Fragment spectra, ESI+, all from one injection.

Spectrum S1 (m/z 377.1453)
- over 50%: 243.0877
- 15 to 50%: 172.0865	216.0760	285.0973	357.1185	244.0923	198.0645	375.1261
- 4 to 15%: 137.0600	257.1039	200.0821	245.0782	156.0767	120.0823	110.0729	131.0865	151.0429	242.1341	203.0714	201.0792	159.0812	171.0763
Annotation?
[M+H]+ of C17H20N4O6; best candidate, uncertain: Riboflavin, Cc1cc2nc3c(=O)[nH]c(=O)nc-3n(CC(O)C(O)C(O)CO)c2cc1C. Class: Pteridines and derivatives. Confidence 0.70. tR 1.9 min.
Fragment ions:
  285.0973: C14H13N4O3+ (loss of C3H8O3)
  245.0782: C12H11N3O3+•
  243.0877: C12H11N4O2+
  216.0760: C11H10N3O2+
  200.0821: C11H10N3O+
  172.0865: C10H10N3+
  171.0763: C7H11N2O3+
  159.0812: C11H11O+
  156.0767: C6H10N3O2+
  137.0600: C8H9O2+
Ranked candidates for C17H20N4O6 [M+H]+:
  Riboflavin, Cc1cc2nc3c(=O)[nH]c(=O)nc-3n(CC(O)C(O)C(O)CO)c2cc1C: 0.70
  Cc1cc2nc3[nH]c(=O)n(CC(O)C(O)C(O)CO)c(=O)c3nc2cc1C: 0.07
  Cc1cc2nc3c(=O)[nH]c(=O)[nH]c3nc2cc1CCC(O)C(O)C(O)CO: 0.04
  Cc1cc(CC(O)C(O)C(O)CO)c2nc3[nH]c(=O)[nH]c(=O)c3nc2c1C: 0.03
  other: 0.16

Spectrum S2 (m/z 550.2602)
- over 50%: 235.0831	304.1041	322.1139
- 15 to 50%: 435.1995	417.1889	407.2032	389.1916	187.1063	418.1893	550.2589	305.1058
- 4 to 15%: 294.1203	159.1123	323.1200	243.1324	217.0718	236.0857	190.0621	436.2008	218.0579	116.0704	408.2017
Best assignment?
Likely formula C24H35N7O8 ([M+H]+, ion C24H36N7O8+). This scan alone may not settle the call. Confidence 0.77. tR 1.8 min.
Fragment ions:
  550.2589: precursor
  407.2032: C18H27N6O5+
  322.1139: C13H16N5O5+
  304.1041: C13H14N5O4+
  294.1203: C12H16N5O4+
  235.0831: C10H11N4O3+
  217.0718: C10H9N4O2+
  159.1123: C7H15N2O2+
  116.0704: C5H10NO2+

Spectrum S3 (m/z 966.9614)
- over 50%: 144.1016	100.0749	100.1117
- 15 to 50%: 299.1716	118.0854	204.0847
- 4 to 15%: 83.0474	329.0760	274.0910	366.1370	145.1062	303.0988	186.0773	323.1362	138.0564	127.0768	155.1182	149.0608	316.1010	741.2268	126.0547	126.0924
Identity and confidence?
By mass alone: 155.1182 C8H15N2O+, 118.0854 C5H12NO2+, 100.1117 C6H14N+. tR 1.8 min.

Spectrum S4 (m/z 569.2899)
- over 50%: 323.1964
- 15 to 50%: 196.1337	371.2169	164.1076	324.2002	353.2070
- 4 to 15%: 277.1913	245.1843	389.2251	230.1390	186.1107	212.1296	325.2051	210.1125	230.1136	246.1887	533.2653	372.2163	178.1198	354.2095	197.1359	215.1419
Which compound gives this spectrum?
Precursor loses C6H12O6 to 389.2251, C12H20O10 to 245.1843. By mass alone: 164.1076 C10H14NO+. tR 1.8 min.

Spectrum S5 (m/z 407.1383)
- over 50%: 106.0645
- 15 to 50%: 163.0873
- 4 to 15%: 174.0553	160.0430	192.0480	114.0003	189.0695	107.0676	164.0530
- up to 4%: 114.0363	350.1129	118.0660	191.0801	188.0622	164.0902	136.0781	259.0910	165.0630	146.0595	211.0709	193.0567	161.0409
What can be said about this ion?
[M+H]+ of C18H22N4O5S; a weak lead is CNC(=O)NC(C(=O)NC1C(=O)N2C1SC(C)(C)C2C(=O)O)c1ccccc1 or something close to it. Class: Peptidomimetics. Confidence 0.52. tR 1.9 min.
Fragment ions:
  192.0480: C10H10NOS+
  174.0553: C10H8NO2+
  164.0530: C9H10NS+
  163.0873: C9H11N2O+
  160.0430: C6H10NO2S+
  114.0003: C4H4NOS+
  106.0645: C7H8N+
Ranked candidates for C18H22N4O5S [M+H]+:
  CC1(C)SC2C(NC(=O)C(NC(=O)CN)c3ccccc3)C(=O)N2C1C(=O)O: 0.30
  CNC(=O)NC(C(=O)NC1C(=O)N2C1SC(C)(C)C2C(=O)O)c1ccccc1: 0.11
  other: 0.59

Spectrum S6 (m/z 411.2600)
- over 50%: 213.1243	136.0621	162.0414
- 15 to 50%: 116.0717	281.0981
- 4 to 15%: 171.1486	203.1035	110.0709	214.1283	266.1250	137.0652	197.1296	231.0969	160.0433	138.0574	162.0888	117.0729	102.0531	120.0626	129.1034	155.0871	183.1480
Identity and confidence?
Composition C20H35N4O5+; not identified further. tR 1.7 min.

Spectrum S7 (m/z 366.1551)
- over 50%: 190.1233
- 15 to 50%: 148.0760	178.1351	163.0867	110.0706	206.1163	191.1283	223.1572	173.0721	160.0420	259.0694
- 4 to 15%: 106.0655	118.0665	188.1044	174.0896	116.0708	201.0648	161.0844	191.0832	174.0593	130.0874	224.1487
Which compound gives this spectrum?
Ion formula probably C18H24NO7+. Confidence 0.56. tR 1.7 min.
Fragment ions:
  259.0694: C10H13NO7+•
  223.1572: C13H21NO2+•
  206.1163: C12H16NO2+
  190.1233: C12H16NO+
  178.1351: C12H18O+•
  148.0760: C9H10NO+
  116.0708: C5H10NO2+
  106.0655: C7H8N+
Ranked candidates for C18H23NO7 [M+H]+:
  CC(C)CC1=CC2C(OC(=O)C3OC(O)(CO)C(O)C3O)=CN=C2C=C1: 0.22
  other: 0.78

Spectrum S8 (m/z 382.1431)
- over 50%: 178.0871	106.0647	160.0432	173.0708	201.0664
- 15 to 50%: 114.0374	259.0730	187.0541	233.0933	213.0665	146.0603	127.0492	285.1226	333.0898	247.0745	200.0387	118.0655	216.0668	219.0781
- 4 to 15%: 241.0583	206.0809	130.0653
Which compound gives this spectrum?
Likely formula C17H23N3O5S ([M+H]+, ion C17H24N3O5S+). Class: Carboxylic acids and derivatives. Confidence 0.78. tR 1.9 min.
Fragment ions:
  333.0898: C16H17N2O4S+ (loss of CH7NO)
  285.1226: C16H17N2O3+ (loss of CH7NO2S)
  259.0730: C10H15N2O4S+
  247.0745: C9H15N2O4S+
  233.0933: C15H11N3+•
  219.0781: C14H9N3+•
  216.0668: C15H8N2+•
  206.0809: C11H12NO3+
  201.0664: C11H9N2O2+
  173.0708: C10H9N2O+
  160.0432: C6H10NO2S+
  146.0603: C9H8NO+
  130.0653: C9H8N+
  127.0492: C5H7N2O2+
  118.0655: C8H8N+
  114.0374: C5H8NS+
  106.0647: C7H8N+
Ranked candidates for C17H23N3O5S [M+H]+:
  COC(=O)C(NC(=O)C(N)c1ccccc1)C1NC(C(=O)O)C(C)(C)S1 (in silico): 0.14
  other: 0.86

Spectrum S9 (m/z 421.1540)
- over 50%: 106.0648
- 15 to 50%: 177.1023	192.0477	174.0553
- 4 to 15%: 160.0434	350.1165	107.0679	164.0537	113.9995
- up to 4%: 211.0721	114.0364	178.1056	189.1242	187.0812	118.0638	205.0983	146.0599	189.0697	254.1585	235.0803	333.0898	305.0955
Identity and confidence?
[M+H]+ of C19H24N4O5S; a weak lead is CC(N)C(=O)NC(C(=O)NC1C(=O)N2C1SC(C)(C)C2C(=O)O)c1ccccc1 or something close to it. Class: Peptidomimetics. Confidence 0.63. tR 2.0 min.
Fragment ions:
  350.1165: C16H20N3O4S+ (loss of C3H5NO)
  192.0477: C10H10NOS+
  177.1023: C10H13N2O+
  174.0553: C10H8NO2+
  160.0434: C6H10NO2S+
  106.0648: C7H8N+
Ranked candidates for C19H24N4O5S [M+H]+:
  CC(N)C(=O)NC(C(=O)NC1C(=O)N2C1SC(C)(C)C2C(=O)O)c1ccccc1: 0.63
  other: 0.37

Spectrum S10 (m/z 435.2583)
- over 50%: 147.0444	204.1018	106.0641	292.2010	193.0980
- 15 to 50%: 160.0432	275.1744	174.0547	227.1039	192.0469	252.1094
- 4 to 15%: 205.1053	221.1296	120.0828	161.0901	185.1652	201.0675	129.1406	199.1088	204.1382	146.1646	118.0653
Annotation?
Ion formula probably C22H35N4O5+. This scan alone may not settle the call. Confidence 0.55. tR 1.9 min.
Fragment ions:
  292.2010: C16H26N3O2+
  275.1744: C16H23N2O2+
  252.1094: C12H16N2O4+•
  227.1039: C13H13N3O+•
  204.1382: C13H18NO+
  204.1018: C12H14NO2+
  185.1652: C10H21N2O+
  174.0547: C10H8NO2+
  147.0444: C9H7O2+
  146.1646: C7H20N3+
  118.0653: C8H8N+
  106.0641: C7H8N+

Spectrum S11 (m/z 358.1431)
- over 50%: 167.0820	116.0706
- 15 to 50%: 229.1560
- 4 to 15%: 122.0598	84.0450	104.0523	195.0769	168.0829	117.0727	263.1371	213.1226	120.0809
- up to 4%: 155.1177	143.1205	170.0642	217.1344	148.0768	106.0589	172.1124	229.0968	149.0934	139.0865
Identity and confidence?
Likely formula C15H23N3O5S ([M+H]+, ion C15H24N3O5S+). Confidence 0.82. tR 1.9 min.
Fragment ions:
  263.1371: C14H19N2O3+ (loss of CH5NO2S)
  229.1560: C14H19N3+•
  213.1226: C10H17N2O3+
  195.0769: C9H11N2O3+
  167.0820: C8H11N2O2+
  122.0598: C7H8NO+
  120.0809: C8H10N+
  116.0706: C5H10NO2+
  104.0523: C4H10NS+
  84.0450: C4H6NO+
Ranked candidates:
  CSCCC(NC(=O)C1CCC(=O)N1)C(=O)N1CCCC1C(=O)O as [M+H]+ (in silico): 0.20
  Glu-Met-Pro, CSCCC(NC(=O)C(N)CCC(=O)O)C(=O)N1CCCC1C(=O)O as [M+H-H2O]+: 0.04
  other: 0.76

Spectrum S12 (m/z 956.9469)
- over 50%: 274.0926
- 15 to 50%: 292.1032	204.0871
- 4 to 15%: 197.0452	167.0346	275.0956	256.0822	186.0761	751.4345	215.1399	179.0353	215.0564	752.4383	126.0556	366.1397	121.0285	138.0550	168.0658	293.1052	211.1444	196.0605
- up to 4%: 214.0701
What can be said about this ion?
By mass alone: 138.0550 C7H8NO2+, 126.0556 C6H8NO2+. tR 1.9 min.

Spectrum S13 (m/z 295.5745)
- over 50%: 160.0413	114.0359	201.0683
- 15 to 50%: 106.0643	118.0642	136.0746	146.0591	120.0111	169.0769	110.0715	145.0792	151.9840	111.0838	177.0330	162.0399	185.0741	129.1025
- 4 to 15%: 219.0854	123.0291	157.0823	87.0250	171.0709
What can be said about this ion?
No confident match or formula. tR 1.7 min.

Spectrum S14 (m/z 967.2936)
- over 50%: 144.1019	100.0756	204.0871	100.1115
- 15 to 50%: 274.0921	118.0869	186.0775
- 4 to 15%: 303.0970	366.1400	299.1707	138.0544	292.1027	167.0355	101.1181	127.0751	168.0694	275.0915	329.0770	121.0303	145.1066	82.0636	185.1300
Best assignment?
By mass alone: 144.1019 C7H14NO2+, 118.0869 C5H12NO2+, 100.1115 C6H14N+. tR 1.7 min.

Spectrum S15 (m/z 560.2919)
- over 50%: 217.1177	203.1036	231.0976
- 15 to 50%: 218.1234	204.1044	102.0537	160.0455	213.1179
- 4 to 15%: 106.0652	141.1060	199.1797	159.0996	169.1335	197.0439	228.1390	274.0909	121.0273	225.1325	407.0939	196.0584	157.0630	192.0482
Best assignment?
Ion formula probably C24H42N5O10+. Confidence 0.52. tR 1.8 min.
Fragment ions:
  274.0909: C11H16NO7+
  231.0976: C9H15N2O5+
  228.1390: C15H18NO+
  225.1325: C9H21O6+
  217.1177: C9H17N2O4+
  213.1179: C5H17N4O5+
  199.1797: C11H23N2O+
  197.0439: C9H9O5+
  169.1335: C9H17N2O+
  157.0630: C9H7N3+•
  121.0273: C7H5O2+
  106.0652: C7H8N+

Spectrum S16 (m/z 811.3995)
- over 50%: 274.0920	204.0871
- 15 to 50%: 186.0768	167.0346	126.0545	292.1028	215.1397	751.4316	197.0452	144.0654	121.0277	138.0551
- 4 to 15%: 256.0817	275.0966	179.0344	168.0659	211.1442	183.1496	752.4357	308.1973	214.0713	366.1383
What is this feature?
By mass alone: 168.0659 C8H10NO3+, 144.0654 C6H10NO3+, 138.0551 C7H8NO2+. tR 1.9 min.

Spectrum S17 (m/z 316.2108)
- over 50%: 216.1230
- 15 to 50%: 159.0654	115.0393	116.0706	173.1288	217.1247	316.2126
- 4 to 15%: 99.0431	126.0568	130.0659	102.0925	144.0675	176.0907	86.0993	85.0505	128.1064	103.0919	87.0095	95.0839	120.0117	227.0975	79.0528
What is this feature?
[M+H]+ of C16H29NO5; best candidate, uncertain: COC(=O)CCC(=O)OCCN1C(C)(C)CC(O)CC1(C)C. Confidence 0.58. tR 1.7 min.
Fragment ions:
  316.2126: precursor
  216.1230: C10H18NO4+
  176.0907: C7H14NO4+
  159.0654: C7H11O4+
  130.0659: C9H8N+
  128.1064: C7H14NO+
  116.0706: C5H10NO2+
  115.0393: C5H7O3+
  99.0431: C5H7O2+
Ranked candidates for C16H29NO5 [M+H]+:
  COC(=O)CCC(=O)OCCN1C(C)(C)CC(O)CC1(C)C: 0.58
  C=C(CC(=O)OC)OOCCN1C(C)(C)CC(O)CC1(C)C: 0.14
  other: 0.28

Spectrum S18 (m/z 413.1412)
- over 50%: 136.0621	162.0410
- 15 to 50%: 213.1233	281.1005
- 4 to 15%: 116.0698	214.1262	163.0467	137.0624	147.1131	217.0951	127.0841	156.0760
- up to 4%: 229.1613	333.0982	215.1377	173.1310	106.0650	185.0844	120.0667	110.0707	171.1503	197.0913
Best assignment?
Likely N6-Threonylcarbamoyladenosine, CC(O)C(NC(=O)Nc1ncnc2c1ncn2C1OC(CO)C(O)C1O)C(=O)O (C15H20N6O8, [M+H]+). Class: Purine nucleosides. Confidence 0.80. tR 1.7 min.
Fragment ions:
  213.1233: C10H17N2O3+
  162.0410: C6H4N5O+
  156.0760: C6H10N3O2+
  147.1131: C6H15N2O2+
  136.0621: C5H6N5+ protonated adenine
  116.0698: C5H10NO2+
Ranked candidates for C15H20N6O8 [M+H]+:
  N6-Threonylcarbamoyladenosine, CC(O)C(NC(=O)Nc1ncnc2c1ncn2C1OC(CO)C(O)C1O)C(=O)O: 0.80
  other: 0.20

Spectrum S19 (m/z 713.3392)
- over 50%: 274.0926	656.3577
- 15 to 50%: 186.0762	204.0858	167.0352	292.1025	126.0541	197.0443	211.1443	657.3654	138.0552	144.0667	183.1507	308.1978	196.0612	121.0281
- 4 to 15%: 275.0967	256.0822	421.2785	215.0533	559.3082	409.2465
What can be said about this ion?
By mass alone: 138.0552 C7H8NO2+. tR 1.8 min.

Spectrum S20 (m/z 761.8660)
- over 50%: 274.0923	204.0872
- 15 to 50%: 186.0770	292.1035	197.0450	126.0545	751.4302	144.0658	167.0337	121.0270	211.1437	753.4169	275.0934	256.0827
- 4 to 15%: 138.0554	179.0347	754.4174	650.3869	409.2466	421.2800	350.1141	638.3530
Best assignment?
By mass alone: 144.0658 C6H10NO3+, 138.0554 C7H8NO2+. tR 1.8 min.

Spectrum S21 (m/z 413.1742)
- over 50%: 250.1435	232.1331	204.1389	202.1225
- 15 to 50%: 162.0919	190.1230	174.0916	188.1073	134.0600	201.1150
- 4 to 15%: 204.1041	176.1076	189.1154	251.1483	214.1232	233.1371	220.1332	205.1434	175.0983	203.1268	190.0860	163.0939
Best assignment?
Ion formula probably C19H29N2O6S+. This scan alone may not settle the call. Confidence 0.77. tR 1.9 min.
Fragment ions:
  250.1435: C14H20NO3+
  232.1331: C14H18NO2+
  220.1332: C13H18NO2+
  214.1232: C14H16NO+
  204.1389: C13H18NO+
  204.1041: C9H18NO2S+
  202.1225: C13H16NO+
  201.1150: C13H15NO+•
  190.1230: C12H16NO+
  190.0860: C11H12NO2+
  189.1154: C12H15NO+•
  188.1073: C12H14NO+
  176.1076: C11H14NO+
  174.0916: C11H12NO+
  162.0919: C10H12NO+
  134.0600: C8H8NO+

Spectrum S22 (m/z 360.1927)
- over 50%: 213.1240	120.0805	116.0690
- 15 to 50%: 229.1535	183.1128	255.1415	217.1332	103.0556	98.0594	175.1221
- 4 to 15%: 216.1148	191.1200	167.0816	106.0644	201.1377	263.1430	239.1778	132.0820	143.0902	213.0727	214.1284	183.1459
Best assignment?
Likely formula C19H25N3O4 ([M+H]+, ion C19H26N3O4+). This scan alone may not settle the call. Confidence 0.73. tR 1.9 min.
Fragment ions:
  239.1778: C18H23+
  229.1535: C11H21N2O3+
  217.1332: C13H17N2O+
  216.1148: C14H16O2+•
  213.1240: C10H17N2O3+
  201.1377: C13H17N2+
  183.1128: C9H15N2O2+
  175.1221: C11H15N2+
  167.0816: C8H11N2O2+
  120.0805: C8H10N+
  106.0644: C7H8N+
  98.0594: C5H8NO+
Ranked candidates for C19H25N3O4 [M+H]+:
  Phe-Pro-Pro, NC(Cc1ccccc1)C(=O)N1CCCC1C(=O)N1CCCC1C(=O)O: 0.29
  Pro-Phe-Pro, O=C(NC(Cc1ccccc1)C(=O)N1CCCC1C(=O)O)C1CCCN1: 0.11
  other: 0.60

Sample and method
Source: Mus musculus
MS platform: impact
Material: feces
Genotype: ApoE knockout
Project: ApoE-Knockout Mice Hypoxia Antibiotics
MassIVE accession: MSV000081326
